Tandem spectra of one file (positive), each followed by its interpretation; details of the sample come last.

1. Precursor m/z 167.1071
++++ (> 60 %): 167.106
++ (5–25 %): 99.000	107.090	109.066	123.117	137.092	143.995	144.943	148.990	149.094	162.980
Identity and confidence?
Best ion formula, uncertain: C10H15O2+. RT = 2.7 min

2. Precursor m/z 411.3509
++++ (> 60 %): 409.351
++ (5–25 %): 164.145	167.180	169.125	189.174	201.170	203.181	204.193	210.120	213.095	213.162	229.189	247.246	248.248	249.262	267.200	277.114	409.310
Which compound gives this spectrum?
Low-mass fragments fit 167.180 C12H23+, 164.145 C11H18N+. No formula scored well. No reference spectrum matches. RT = 9.3 min

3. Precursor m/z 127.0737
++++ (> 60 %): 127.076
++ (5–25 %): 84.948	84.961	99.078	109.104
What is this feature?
Best ion formula, uncertain: C7H11O2+. This scan alone may not settle the call. RT = 0.9 min

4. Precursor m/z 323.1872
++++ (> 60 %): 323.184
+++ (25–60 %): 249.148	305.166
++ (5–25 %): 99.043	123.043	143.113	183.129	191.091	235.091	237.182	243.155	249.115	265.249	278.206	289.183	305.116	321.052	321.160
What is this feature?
No formula scored well. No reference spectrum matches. RT = 3.6 min

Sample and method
Source: Homo sapiens
MS platform: maXis
This injection: clinical group: deceased; material: skin swab; treatment: decomposition of donor body outdoors; method: reverse phase C18, positive ESI, maXis II; extract: 80% methanol
Project: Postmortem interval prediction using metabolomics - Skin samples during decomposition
